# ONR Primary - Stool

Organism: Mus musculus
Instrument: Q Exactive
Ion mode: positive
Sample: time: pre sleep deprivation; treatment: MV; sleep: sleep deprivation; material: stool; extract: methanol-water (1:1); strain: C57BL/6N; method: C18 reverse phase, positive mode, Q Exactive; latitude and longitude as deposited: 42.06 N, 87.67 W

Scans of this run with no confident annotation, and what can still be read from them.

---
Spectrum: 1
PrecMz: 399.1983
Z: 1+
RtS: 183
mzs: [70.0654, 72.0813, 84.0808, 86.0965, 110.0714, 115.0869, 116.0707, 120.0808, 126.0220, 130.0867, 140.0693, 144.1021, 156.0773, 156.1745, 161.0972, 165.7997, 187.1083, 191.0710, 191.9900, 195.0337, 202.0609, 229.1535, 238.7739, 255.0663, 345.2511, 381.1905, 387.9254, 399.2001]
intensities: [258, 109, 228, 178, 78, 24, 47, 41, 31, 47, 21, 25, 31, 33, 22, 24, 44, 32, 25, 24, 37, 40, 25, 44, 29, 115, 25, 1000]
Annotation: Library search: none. Formula candidates: C16H27N6O6+ 0.34. Low-mass fragments fit 156.1745 C10H22N+, 144.1021 C7H14NO2+, 130.0867 C6H12NO2+, 120.0808 C8H10N+, 116.0707 C5H10NO2+, 115.0869 C5H11N2O+, 110.0714 C5H8N3+, 86.0965 C5H12N+, 84.0808 C5H10N+, 72.0813 C4H10N+, 70.0654 C4H8N+. Commonly read as 120.0808 (phenylalanine immonium), 110.0714 (histidine immonium), 86.0965 (leucine or isoleucine immonium), though other structures fit.

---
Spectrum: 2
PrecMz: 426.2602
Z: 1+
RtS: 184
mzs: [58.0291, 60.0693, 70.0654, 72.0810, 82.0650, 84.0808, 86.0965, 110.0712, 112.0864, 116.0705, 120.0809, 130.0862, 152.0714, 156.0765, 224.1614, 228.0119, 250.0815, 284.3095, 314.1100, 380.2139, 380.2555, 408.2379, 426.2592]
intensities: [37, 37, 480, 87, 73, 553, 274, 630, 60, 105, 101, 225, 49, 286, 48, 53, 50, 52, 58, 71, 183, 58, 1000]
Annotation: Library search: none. Formula candidates: C21H36N3O6+ 0.33. Losses from the precursor: CH2O2 to 380.2555. Low-mass fragments fit 156.0765 C6H10N3O2+, 130.0862 C6H12NO2+, 120.0809 C8H10N+, 116.0705 C5H10NO2+, 112.0864 C5H10N3+, 110.0712 C5H8N3+, 86.0965 C5H12N+, 84.0808 C5H10N+, 82.0650 C5H8N+, 72.0810 C4H10N+, 70.0654 C4H8N+, 58.0291 C2H4NO+. Commonly read as 120.0809 (phenylalanine immonium), 110.0712 (histidine immonium), 86.0965 (leucine or isoleucine immonium), though other structures fit.

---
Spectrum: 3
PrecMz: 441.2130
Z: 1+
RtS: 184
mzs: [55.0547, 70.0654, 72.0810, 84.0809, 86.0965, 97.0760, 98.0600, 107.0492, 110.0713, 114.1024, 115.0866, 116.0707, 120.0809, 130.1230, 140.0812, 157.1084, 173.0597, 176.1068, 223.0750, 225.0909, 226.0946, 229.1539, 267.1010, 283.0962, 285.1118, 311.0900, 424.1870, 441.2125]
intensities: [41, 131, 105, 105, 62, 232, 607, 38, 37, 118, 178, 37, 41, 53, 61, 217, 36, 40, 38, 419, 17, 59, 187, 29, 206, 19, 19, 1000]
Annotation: Likely formula C23H28N4O5 ([M+H]+, ion C23H29N4O5+).
Fragment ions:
  55.0547 C4H7+
  70.0654 C4H8N+
  72.0810 C4H10N+
  84.0809 C5H10N+
  86.0965 C5H12N+
  97.0760 C5H9N2+
  98.0600 C5H8NO+
  107.0492 C7H7O+
  110.0713 C5H8N3+
  114.1024 C5H12N3+
  115.0866 C5H11N2O+
  116.0707 C5H10NO2+
  120.0809 C8H10N+
  130.1230 C7H16NO+
  140.0812 C6H10N3O+
  157.1084 C6H13N4O+
  173.0597 C11H9O2+
  176.1068 C11H14NO+
  223.0750 C15H11O2+
  225.0909 C15H13O2+
  229.1539 C11H21N2O3+
  267.1010 C17H15O3+ (loss of C6H14N4O2)
  283.0962 C17H15O4+ (loss of C6H14N4O)
  285.1118 C17H17O4+ (loss of C6H12N4O)
  441.2125 C23H29N4O5+ precursor
Ranked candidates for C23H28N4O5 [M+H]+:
  N=C(N)NCCCCNC(=O)C1c2cc(CCC(=O)O)ccc2OC1c1ccc(O)cc1 (in silico), p=0.13
  N=C(N)NCCCCNC(=O)C1C(c2ccc(O)cc2)C(C(=O)O)C1c1ccc(O)cc1 (in silico), p=0.03
  not listed, p=0.84

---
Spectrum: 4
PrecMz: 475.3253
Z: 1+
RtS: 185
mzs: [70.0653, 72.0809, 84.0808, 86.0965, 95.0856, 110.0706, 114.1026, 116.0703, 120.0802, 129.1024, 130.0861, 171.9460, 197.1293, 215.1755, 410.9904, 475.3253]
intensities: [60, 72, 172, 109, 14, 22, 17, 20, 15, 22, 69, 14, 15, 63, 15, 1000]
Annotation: [M+Na]+ of C24H44N4O4; best candidate, uncertain: O=C1CCCCC(=O)NCCCCCCNC(=O)CCCCC(=O)NCCCCCCN1. Class: Lactams. Another ion of the same compound would help confirm this.
Fragment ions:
  70.0653 C4H8N+
  72.0809 C4H10N+
  84.0808 C5H10N+
  86.0965 C5H12N+
  95.0856 C7H11+
  110.0706 C5H8N3+
  114.1026 C5H12N3+
  116.0703 C5H10NO2+
  120.0802 C8H10N+
  129.1024 C6H13N2O+
  130.0861 C6H12NO2+
  215.1755 C11H23N2O2+
  475.3253 C24H44N4NaO4+ precursor

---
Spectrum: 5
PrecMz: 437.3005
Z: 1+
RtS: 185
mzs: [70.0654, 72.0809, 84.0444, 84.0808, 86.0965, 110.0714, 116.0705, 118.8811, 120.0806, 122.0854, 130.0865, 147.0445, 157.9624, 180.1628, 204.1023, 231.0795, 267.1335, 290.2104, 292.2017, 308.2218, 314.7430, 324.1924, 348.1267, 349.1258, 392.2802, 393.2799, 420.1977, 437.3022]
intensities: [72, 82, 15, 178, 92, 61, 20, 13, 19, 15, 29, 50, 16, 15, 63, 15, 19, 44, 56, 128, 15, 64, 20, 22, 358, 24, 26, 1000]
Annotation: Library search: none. Formula candidates: C24H41N2O5+ 0.67. Assuming C24H41N2O5+: fragment formulas: 392.2802 C23H38NO4+, 308.2218 C18H30NO3+, 290.2104 C18H28NO2+, 267.1335 C13H19N2O4+, 231.0795 C17H11O+, 204.1023 C12H14NO2+, 147.0445 C9H7O2+, 130.0865 C6H12NO2+, 120.0806 C8H10N+, 116.0705 C5H10NO2+, 86.0965 C5H12N+, 84.0808 C5H10N+, 84.0444 C4H6NO+, 72.0809 C4H10N+, 70.0654 C4H8N+. Losses from the precursor: CH3NO to 392.2802.

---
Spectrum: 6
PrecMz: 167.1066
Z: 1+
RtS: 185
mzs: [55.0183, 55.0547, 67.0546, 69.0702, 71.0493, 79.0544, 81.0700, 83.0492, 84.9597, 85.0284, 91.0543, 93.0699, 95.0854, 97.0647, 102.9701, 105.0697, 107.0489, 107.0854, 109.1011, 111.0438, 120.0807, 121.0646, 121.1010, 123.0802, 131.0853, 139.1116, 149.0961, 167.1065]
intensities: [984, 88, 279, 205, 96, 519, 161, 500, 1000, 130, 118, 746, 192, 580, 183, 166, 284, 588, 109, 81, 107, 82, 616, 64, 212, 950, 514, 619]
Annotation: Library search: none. No formula scored well. Losses from the precursor: H2O to 149.0961, CO to 139.1116, CH2O2 to 121.1010, C2H4O2 to 107.0854. Low-mass fragments fit 149.0961 C10H13O+, 139.1116 C9H15O+, 123.0802 C8H11O+, 121.1010 C9H13+, 121.0646 C8H9O+, 120.0807 C8H10N+, 111.0438 C6H7O2+, 109.1011 C8H13+, 107.0854 C8H11+, 107.0489 C7H7O+, 105.0697 C8H9+, 97.0647 C6H9O+, 95.0854 C7H11+, 93.0699 C7H9+, 91.0543 C7H7+, 85.0284 C4H5O2+, 83.0492 C5H7O+, 81.0700 C6H9+, 79.0544 C6H7+, 71.0493 C4H7O+, 69.0702 C5H9+, 67.0546 C5H7+, 55.0547 C4H7+, 55.0183 C3H3O+.

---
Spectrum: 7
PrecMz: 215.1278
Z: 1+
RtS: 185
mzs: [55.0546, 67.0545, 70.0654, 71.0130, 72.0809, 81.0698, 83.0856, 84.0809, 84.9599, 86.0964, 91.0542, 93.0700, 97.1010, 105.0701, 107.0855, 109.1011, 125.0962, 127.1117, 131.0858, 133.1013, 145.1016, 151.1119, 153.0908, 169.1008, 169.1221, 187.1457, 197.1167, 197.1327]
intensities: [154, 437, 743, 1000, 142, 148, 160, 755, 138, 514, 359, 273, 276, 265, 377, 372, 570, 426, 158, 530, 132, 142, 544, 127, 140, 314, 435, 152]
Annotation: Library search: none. No formula scored well. Losses from the precursor: H2O to 197.1167, CH2O2 to 169.1221, CH2O2 + H2O to 151.1119, C5H8O4 to 83.0856. Low-mass fragments fit 169.1221 C10H17O2+, 151.1119 C10H15O+, 127.1117 C8H15O+, 125.0962 C8H13O+, 109.1011 C8H13+, 107.0855 C8H11+, 97.1010 C7H13+, 93.0700 C7H9+, 86.0964 C5H12N+, 84.0809 C5H10N+, 83.0856 C6H11+, 81.0698 C6H9+, 72.0809 C4H10N+, 71.0130 C3H3O2+, 70.0654 C4H8N+, 67.0545 C5H7+, 55.0546 C4H7+. Commonly read as 86.0964 (leucine or isoleucine immonium), 84.0809 (lysine or pipecolate immonium), 70.0654 (proline immonium), though other structures fit.

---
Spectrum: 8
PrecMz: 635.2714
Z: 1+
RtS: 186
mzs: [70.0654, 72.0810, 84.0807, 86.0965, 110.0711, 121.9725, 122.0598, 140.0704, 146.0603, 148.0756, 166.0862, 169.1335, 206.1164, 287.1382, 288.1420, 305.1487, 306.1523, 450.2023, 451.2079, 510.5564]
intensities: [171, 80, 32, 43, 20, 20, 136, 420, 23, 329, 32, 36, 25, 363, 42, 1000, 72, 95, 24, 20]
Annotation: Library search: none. No formula scored well. Low-mass fragments fit 140.0704 C7H10NO2+, 122.0598 C7H8NO+, 72.0810 C4H10N+, 70.0654 C4H8N+. Commonly read as 70.0654 (proline immonium), though other structures fit.

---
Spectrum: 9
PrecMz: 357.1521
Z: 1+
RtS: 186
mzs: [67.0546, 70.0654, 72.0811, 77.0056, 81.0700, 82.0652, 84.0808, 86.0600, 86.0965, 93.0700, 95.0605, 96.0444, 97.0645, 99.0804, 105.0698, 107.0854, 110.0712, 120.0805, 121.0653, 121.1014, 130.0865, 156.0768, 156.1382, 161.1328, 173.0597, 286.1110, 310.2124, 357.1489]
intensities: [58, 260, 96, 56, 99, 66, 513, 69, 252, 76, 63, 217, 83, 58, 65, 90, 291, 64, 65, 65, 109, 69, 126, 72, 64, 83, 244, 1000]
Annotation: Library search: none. No formula scored well. Low-mass fragments fit 161.1328 C12H17+, 156.1382 C9H18NO+, 156.0768 C6H10N3O2+, 130.0865 C6H12NO2+, 121.1014 C9H13+, 121.0653 C8H9O+, 120.0805 C8H10N+, 110.0712 C5H8N3+, 107.0854 C8H11+, 105.0698 C8H9+, 99.0804 C6H11O+, 97.0645 C6H9O+, 96.0444 C5H6NO+, 95.0605 C5H7N2+, 93.0700 C7H9+, 86.0965 C5H12N+, 86.0600 C4H8NO+, 84.0808 C5H10N+, 82.0652 C5H8N+, 81.0700 C6H9+, 72.0811 C4H10N+, 70.0654 C4H8N+, 67.0546 C5H7+. Commonly read as 110.0712 (histidine immonium), 86.0965 (leucine or isoleucine immonium), 84.0808 (lysine or pipecolate immonium), though other structures fit.

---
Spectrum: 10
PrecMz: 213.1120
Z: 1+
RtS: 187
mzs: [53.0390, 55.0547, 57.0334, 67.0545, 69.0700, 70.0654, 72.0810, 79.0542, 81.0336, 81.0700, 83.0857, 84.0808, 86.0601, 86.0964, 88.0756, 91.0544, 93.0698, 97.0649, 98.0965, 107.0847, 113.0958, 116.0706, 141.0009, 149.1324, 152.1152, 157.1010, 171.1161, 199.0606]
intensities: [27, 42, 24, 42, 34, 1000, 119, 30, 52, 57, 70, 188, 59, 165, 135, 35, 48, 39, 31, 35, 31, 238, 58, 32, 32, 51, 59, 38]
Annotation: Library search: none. No formula scored well. Low-mass fragments fit 88.0756 C4H10NO+, 84.0808 C5H10N+, 83.0857 C6H11+, 81.0700 C6H9+, 81.0336 C5H5O+, 72.0810 C4H10N+, 70.0654 C4H8N+. Commonly read as 84.0808 (lysine or pipecolate immonium), 70.0654 (proline immonium), though other structures fit.

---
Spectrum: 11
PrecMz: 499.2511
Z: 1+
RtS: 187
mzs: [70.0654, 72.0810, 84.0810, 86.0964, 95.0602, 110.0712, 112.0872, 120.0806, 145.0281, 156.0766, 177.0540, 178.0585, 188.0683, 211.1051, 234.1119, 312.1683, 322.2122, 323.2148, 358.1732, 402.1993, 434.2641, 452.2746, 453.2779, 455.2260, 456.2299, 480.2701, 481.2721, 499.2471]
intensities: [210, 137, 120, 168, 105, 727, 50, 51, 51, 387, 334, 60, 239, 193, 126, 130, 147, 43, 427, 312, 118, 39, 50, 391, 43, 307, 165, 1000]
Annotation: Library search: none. No formula scored well. Low-mass fragments fit 156.0766 C6H10N3O2+, 120.0806 C8H10N+, 112.0872 C5H10N3+, 110.0712 C5H8N3+, 95.0602 C5H7N2+, 86.0964 C5H12N+, 84.0810 C5H10N+, 72.0810 C4H10N+, 70.0654 C4H8N+. Commonly read as 110.0712 (histidine immonium), 86.0964 (leucine or isoleucine immonium), 84.0810 (lysine or pipecolate immonium), though other structures fit.

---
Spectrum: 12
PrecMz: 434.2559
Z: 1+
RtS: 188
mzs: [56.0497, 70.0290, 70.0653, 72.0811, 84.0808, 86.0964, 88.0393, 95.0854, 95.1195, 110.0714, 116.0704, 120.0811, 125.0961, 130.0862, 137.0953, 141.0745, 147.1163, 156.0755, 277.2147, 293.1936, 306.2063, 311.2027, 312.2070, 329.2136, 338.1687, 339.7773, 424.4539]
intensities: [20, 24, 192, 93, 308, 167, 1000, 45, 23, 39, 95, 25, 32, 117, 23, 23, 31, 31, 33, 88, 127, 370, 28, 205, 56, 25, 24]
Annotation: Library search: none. Formula candidates: C21H40NO6S+ 0.29. Low-mass fragments fit 130.0862 C6H12NO2+, 116.0704 C5H10NO2+, 88.0393 C3H6NO2+, 86.0964 C5H12N+, 84.0808 C5H10N+, 72.0811 C4H10N+, 70.0653 C4H8N+. Commonly read as 86.0964 (leucine or isoleucine immonium), 84.0808 (lysine or pipecolate immonium), 70.0653 (proline immonium), though other structures fit.

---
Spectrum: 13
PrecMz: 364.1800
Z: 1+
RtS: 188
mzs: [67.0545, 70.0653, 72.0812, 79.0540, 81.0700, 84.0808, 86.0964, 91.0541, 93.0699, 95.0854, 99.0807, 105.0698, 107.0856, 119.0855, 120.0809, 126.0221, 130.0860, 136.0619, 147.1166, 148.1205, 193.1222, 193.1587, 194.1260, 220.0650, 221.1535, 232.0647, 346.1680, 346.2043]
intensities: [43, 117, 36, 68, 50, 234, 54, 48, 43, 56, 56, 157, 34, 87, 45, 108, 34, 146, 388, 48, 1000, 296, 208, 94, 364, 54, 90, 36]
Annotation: Tentative composition C16H30NO6S+. A better scan would help confirm this.
Fragment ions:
  67.0545 C5H7+
  70.0653 C4H8N+
  79.0540 C6H7+
  81.0700 C6H9+
  84.0808 C5H10N+
  86.0964 C5H12N+
  91.0541 C7H7+
  93.0699 C7H9+
  95.0854 C7H11+
  99.0807 C6H11O+
  105.0698 C8H9+
  119.0855 C9H11+
  120.0809 C8H10N+
  126.0221 C2H8NO3S+
  147.1166 C11H15+
  193.1222 C12H17O2+ (loss of C4H13NO4S)
  193.1587 C13H21O+ (loss of C3H9NO5S)
  221.1535 C14H21O2+ (loss of C2H9NO4S)
  232.0647 C9H14NO4S+ (loss of C7H16O2)
  346.1680 C16H28NO5S+ (loss of H2O)

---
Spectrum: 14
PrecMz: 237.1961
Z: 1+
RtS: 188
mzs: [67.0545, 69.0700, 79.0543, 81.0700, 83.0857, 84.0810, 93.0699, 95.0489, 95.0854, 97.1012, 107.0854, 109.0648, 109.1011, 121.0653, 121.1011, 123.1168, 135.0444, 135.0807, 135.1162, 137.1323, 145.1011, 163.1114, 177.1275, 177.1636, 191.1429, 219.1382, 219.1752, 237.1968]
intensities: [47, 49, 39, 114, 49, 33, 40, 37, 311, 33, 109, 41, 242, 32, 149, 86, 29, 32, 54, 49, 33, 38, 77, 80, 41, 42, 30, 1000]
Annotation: Tentative composition C14H25N2O+. Another ion of the same compound would help confirm this.
Fragment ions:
  67.0545 C5H7+ (loss of C9H18N2O)
  69.0700 C5H9+ (loss of C9H16N2O)
  79.0543 C6H7+ (loss of C8H18N2O)
  81.0700 C6H9+ (loss of C8H16N2O)
  83.0857 C6H11+ (loss of C8H14N2O)
  84.0810 C5H10N+ (loss of C9H15NO)
  93.0699 C7H9+ (loss of C7H16N2O)
  95.0489 C6H7O+ (loss of C8H18N2)
  95.0854 C7H11+ (loss of C7H14N2O)
  97.1012 C7H13+ (loss of C7H12N2O)
  107.0854 C8H11+ (loss of C6H14N2O)
  109.0648 C7H9O+ (loss of C7H16N2)
  109.1011 C8H13+ (loss of C6H12N2O)
  121.0653 C8H9O+ (loss of C6H16N2)
  121.1011 C9H13+ (loss of C5H12N2O)
  123.1168 C9H15+ (loss of C5H10N2O)
  135.0807 C9H11O+ (loss of C5H14N2)
  135.1162 C10H15+ (loss of C4H10N2O)
  137.1323 C10H17+ (loss of C4H8N2O)
  145.1011 C11H13+ (loss of C3H12N2O)
  163.1114 C11H15O+ (loss of C3H10N2)
  177.1275 C12H17O+ (loss of C2H8N2)
  177.1636 C13H21+ (loss of CH4N2O)
  191.1429 C13H19O+ (loss of CH6N2)
  237.1968 C14H25N2O+ precursor

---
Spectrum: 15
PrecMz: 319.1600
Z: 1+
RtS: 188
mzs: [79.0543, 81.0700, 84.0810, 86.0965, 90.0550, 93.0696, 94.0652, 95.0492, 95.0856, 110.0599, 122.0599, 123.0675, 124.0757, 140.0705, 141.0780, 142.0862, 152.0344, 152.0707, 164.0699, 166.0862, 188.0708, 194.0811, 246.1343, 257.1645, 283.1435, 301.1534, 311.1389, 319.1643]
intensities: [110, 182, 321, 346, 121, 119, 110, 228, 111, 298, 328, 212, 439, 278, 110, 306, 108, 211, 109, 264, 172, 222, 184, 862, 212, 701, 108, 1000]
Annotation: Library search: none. No formula scored well. Low-mass fragments fit 152.0707 C8H10NO2+, 142.0862 C7H12NO2+, 140.0705 C7H10NO2+, 124.0757 C7H10NO+, 122.0599 C7H8NO+, 110.0599 C6H8NO+, 95.0856 C7H11+, 95.0492 C6H7O+, 94.0652 C6H8N+, 93.0696 C7H9+, 90.0550 C3H8NO2+, 86.0965 C5H12N+, 84.0810 C5H10N+, 81.0700 C6H9+, 79.0543 C6H7+. Commonly read as 86.0965 (leucine or isoleucine immonium), 84.0810 (lysine or pipecolate immonium), though other structures fit.

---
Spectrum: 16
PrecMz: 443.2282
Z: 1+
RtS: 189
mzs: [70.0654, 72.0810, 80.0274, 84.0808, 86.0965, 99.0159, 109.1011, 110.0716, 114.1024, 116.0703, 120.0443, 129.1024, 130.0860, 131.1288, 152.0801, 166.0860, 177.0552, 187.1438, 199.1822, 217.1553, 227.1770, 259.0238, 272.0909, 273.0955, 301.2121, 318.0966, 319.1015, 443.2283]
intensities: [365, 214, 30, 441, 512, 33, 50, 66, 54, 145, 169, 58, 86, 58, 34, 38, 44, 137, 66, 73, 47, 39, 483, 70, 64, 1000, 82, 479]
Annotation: Tentative composition C23H31N4O5+. A better scan would help confirm this.
Fragment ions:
  70.0654 C4H8N+
  72.0810 C4H10N+
  84.0808 C5H10N+
  86.0965 C5H12N+
  109.1011 C8H13+
  110.0716 C5H8N3+
  114.1024 C5H12N3+
  116.0703 C5H10NO2+
  120.0443 C7H6NO+
  129.1024 C6H13N2O+
  130.0860 C6H12NO2+
  131.1288 C5H15N4+
  177.0552 C10H9O3+
  187.1438 C9H19N2O2+
  217.1553 C10H21N2O3+
  272.0909 C15H14NO4+ (loss of C8H17N3O)
  318.0966 C14H14N4O5+•
  443.2283 C23H31N4O5+ precursor

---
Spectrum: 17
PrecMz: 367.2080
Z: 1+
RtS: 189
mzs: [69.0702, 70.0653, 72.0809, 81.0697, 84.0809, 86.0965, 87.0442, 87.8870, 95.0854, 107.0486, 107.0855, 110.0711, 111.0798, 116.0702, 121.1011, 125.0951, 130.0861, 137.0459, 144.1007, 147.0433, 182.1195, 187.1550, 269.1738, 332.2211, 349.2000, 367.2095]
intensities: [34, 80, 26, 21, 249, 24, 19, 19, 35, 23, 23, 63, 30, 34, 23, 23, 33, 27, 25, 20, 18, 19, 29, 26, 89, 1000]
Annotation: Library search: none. No formula scored well. Low-mass fragments fit 137.0459 C5H5N4O+, 130.0861 C6H12NO2+, 121.1011 C9H13+, 116.0702 C5H10NO2+, 110.0711 C5H8N3+, 107.0855 C8H11+, 95.0854 C7H11+, 87.0442 C4H7O2+, 86.0965 C5H12N+, 84.0809 C5H10N+, 81.0697 C6H9+, 72.0809 C4H10N+, 70.0653 C4H8N+, 69.0702 C5H9+. Commonly read as 110.0711 (histidine immonium), 84.0809 (lysine or pipecolate immonium), 70.0653 (proline immonium), though other structures fit.

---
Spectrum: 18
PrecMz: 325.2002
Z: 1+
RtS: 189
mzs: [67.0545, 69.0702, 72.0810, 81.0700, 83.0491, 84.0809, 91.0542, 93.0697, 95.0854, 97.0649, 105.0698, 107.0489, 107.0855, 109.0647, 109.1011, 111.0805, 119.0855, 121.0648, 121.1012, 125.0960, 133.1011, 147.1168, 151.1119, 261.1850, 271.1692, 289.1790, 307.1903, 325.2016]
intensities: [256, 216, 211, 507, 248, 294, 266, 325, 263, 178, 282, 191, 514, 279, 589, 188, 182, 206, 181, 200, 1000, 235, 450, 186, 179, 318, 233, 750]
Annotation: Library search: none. No formula scored well. Losses from the precursor: H2O to 307.1903, 2 H2O to 289.1790, 3 H2O to 271.1692, CH2O2 + H2O to 261.1850. Low-mass fragments fit 151.1119 C10H15O+, 147.1168 C11H15+, 133.1011 C10H13+, 125.0960 C8H13O+, 121.1012 C9H13+, 121.0648 C8H9O+, 119.0855 C9H11+, 111.0805 C7H11O+, 109.1011 C8H13+, 109.0647 C7H9O+, 107.0855 C8H11+, 107.0489 C7H7O+, 105.0698 C8H9+, 97.0649 C6H9O+, 95.0854 C7H11+, 93.0697 C7H9+, 91.0542 C7H7+, 84.0809 C5H10N+, 83.0491 C5H7O+, 81.0700 C6H9+, 72.0810 C4H10N+, 69.0702 C5H9+, 67.0545 C5H7+. Commonly read as 91.0542 (benzyl or tropylium), 84.0809 (lysine or pipecolate immonium), though other structures fit.

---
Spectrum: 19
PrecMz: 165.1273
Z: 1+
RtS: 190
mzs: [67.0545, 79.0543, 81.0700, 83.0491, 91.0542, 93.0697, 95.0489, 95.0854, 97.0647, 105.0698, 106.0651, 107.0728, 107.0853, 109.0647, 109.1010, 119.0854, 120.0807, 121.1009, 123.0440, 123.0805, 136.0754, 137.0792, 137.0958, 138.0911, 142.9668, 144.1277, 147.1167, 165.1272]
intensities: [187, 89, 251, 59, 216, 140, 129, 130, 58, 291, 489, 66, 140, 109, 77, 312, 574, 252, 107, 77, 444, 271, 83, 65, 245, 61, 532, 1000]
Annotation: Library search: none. No formula scored well. Losses from the precursor: H2O to 147.1167, C2H4 to 137.0958, C2H6O to 119.0854, C4H8 to 109.0647. Low-mass fragments fit 147.1167 C11H15+, 137.0958 C9H13O+, 123.0805 C8H11O+, 121.1009 C9H13+, 120.0807 C8H10N+, 119.0854 C9H11+, 109.1010 C8H13+, 109.0647 C7H9O+, 107.0853 C8H11+, 106.0651 C7H8N+, 105.0698 C8H9+, 97.0647 C6H9O+, 95.0854 C7H11+, 95.0489 C6H7O+, 93.0697 C7H9+, 91.0542 C7H7+, 83.0491 C5H7O+, 81.0700 C6H9+, 79.0543 C6H7+, 67.0545 C5H7+. Commonly read as 120.0807 (phenylalanine immonium), 91.0542 (benzyl or tropylium), though other structures fit.
